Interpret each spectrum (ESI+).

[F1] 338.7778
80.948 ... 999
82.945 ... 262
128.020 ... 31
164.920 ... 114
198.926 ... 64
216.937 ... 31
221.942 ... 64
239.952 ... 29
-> Reads as inorganic or metal-containing ion. Retention 0.6 min.

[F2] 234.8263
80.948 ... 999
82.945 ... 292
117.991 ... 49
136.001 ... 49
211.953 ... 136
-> Reads as inorganic or metal-containing ion. Retention 0.6 min.

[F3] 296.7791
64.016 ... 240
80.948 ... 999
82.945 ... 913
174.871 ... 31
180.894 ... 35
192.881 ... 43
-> Reads as inorganic or metal-containing ion. Retention 0.7 min.

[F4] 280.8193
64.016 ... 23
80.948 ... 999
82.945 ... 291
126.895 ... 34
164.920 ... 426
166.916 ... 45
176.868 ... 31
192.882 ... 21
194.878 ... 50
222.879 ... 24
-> Reads as inorganic or metal-containing ion. Retention 0.7 min.

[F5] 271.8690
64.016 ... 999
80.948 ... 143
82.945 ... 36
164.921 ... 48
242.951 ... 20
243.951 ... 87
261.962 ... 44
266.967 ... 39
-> Reads as inorganic or metal-containing ion. Retention 0.7 min.

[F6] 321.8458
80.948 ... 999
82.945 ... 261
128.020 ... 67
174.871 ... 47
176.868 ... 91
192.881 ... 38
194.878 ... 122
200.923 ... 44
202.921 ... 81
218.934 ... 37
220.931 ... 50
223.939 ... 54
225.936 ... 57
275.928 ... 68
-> Reads as inorganic or metal-containing ion. Retention 0.7 min.

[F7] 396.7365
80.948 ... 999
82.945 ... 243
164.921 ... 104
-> Reads as inorganic or metal-containing ion. Retention 0.7 min.

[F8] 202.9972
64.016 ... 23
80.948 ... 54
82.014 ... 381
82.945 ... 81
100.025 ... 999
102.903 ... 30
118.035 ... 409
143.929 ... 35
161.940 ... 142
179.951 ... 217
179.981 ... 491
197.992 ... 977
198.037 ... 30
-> Reads as magnesium adduct ion (MgC4H7N2O4S+). Retention 0.7 min.

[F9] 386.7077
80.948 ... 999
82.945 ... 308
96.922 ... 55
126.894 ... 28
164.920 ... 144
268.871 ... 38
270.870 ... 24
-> Reads as inorganic or metal-containing ion. Retention 0.7 min.

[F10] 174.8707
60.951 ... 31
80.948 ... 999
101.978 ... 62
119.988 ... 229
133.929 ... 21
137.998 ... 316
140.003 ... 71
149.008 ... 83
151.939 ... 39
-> Reads as inorganic or metal-containing ion. Retention 0.7 min.

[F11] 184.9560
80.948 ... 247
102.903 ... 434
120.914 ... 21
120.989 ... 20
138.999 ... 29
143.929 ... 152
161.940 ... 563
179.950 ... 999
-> Reads as inorganic or metal-containing ion. Retention 0.7 min.

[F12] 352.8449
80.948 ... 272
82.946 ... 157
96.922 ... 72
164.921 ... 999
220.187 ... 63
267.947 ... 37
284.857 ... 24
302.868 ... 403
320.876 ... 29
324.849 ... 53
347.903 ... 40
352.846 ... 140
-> Reads as inorganic or metal-containing ion. Retention 0.8 min.

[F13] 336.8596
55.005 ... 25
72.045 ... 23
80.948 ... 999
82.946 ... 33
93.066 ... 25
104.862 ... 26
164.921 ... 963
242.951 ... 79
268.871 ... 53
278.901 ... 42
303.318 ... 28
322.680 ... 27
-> Reads as inorganic or metal-containing ion. Retention 0.8 min.

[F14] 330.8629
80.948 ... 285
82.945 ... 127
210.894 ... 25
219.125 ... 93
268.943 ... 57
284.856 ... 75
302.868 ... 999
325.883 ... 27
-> Reads as inorganic or metal-containing ion. Retention 0.8 min.

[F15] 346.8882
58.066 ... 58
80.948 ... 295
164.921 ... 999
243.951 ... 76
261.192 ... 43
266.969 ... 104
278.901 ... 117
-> Reads as inorganic or metal-containing ion. Retention 0.8 min.

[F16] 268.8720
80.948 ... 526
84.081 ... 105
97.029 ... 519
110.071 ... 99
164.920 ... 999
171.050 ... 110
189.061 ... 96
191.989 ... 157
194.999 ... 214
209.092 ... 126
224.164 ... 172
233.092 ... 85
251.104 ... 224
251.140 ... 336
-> Reads as inorganic or metal-containing ion. A better scan would help confirm this. Retention 0.8 min.

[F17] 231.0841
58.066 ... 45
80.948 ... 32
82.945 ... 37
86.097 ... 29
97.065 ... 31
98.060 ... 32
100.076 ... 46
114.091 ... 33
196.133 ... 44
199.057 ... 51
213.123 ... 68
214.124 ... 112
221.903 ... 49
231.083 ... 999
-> Small ions: 100.076 C5H10NO+, 98.060 C5H8NO+, 58.066 C3H8N+. Retention 0.8 min.

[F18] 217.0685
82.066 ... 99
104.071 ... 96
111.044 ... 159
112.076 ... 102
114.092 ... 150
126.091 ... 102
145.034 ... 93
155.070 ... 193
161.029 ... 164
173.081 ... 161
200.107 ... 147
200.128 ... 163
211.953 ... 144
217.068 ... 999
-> Tentative composition C7H14NaO6+. This spectrum alone may not be enough to confirm it. Retention 0.8 min.

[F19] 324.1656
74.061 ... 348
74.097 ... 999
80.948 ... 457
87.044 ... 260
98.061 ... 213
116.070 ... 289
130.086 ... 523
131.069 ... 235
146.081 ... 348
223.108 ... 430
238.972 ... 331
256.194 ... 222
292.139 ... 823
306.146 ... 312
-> Ion formula C13H26NO8+; adduct and structure open. A better scan would help confirm this. Retention 0.8 min.

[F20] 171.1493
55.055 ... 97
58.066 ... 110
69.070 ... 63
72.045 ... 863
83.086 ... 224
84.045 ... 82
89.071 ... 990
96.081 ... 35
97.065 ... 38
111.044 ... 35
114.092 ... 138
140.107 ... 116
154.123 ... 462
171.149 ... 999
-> [M+H]+ of C9H18N2O; best candidate, uncertain: 3-Cyclohexyl-1,1-dimethylurea, CN(C)C(=O)NC1CCCCC1. Retention 0.8 min.
Assigned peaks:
  171.149 precursor
  154.123 C9H16NO+ (NH3 lost)
  140.107 C8H14NO+ (CH5N lost)
  114.092 C6H12NO+ (C3H7N lost)
  89.071 C3H9N2O+ (C6H10 lost)
  84.045 C4H6NO+ (C5H13N lost)
  83.086 C6H11+ (C3H8N2O lost)
  72.045 C3H6NO+ (C6H13N lost)
  69.070 C5H9+
  58.066 C3H8N+
  55.055 C4H7+
Structure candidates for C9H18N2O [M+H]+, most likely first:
  0.50 3-Cyclohexyl-1,1-dimethylurea, CN(C)C(=O)NC1CCCCC1
  0.50 something else

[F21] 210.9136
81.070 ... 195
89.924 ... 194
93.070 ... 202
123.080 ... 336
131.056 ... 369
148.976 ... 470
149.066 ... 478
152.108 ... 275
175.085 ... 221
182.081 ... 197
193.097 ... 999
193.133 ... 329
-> No confident match or formula. Retention 0.9 min.

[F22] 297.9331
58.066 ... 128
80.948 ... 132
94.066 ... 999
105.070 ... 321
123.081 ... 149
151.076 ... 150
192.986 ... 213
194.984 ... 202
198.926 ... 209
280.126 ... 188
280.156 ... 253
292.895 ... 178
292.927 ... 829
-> Reads as inorganic or metal-containing ion. A better scan would help confirm this. Retention 0.9 min.

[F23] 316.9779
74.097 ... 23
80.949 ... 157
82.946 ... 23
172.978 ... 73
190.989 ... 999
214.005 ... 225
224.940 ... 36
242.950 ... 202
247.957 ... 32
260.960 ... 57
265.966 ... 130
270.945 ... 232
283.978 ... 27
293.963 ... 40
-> Reads as inorganic or metal-containing ion. Retention 0.9 min.

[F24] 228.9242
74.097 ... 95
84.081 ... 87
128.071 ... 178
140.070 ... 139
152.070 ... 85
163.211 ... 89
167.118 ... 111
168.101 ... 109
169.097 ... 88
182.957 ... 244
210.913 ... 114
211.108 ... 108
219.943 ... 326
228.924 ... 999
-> Reads as inorganic or metal-containing ion. A better scan would help confirm this. Retention 0.9 min.

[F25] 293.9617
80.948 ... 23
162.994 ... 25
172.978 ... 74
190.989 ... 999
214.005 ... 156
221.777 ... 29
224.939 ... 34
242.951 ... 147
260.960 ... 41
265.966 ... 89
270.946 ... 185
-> Reads as inorganic or metal-containing ion. Retention 0.9 min.

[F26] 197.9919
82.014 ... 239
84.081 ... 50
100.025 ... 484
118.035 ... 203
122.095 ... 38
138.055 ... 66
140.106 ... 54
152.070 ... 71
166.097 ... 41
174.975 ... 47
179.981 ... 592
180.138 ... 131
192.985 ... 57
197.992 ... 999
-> Losses from the precursor: H2O to 179.981, SO3 to 118.035. Retention 0.9 min.

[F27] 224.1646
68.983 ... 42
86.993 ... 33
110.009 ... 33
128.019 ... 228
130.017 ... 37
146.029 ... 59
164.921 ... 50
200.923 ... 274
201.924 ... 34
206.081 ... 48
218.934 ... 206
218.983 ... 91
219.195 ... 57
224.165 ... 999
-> Tentative composition C13H22NO2+. This spectrum alone may not be enough to confirm it. Retention 0.9 min.

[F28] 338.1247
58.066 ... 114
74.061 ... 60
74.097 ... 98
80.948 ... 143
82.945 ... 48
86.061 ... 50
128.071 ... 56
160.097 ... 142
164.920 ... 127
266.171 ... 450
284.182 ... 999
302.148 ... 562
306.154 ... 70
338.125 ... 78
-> Small ions: 160.097 C7H14NO3+, 128.071 C6H10NO2+, 86.061 C4H8NO+, 74.097 C4H12N+, 74.061 C3H8NO+. Retention 0.9 min.

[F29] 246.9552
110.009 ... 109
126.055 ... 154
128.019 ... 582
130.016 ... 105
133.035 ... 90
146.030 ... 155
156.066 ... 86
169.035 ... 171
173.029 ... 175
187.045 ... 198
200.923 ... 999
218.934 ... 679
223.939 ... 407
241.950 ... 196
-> Reads as inorganic or metal-containing ion. A better scan would help confirm this. Retention 0.9 min.

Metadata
Source given for the study: environmental samples
Acquired on: Q Exactive
Sample metadata: setting: CTD cast seawater; method: LC-MS/MS positive mode, Q Exactive; material: seawater dissolved organic matter (PPL extract)
Project: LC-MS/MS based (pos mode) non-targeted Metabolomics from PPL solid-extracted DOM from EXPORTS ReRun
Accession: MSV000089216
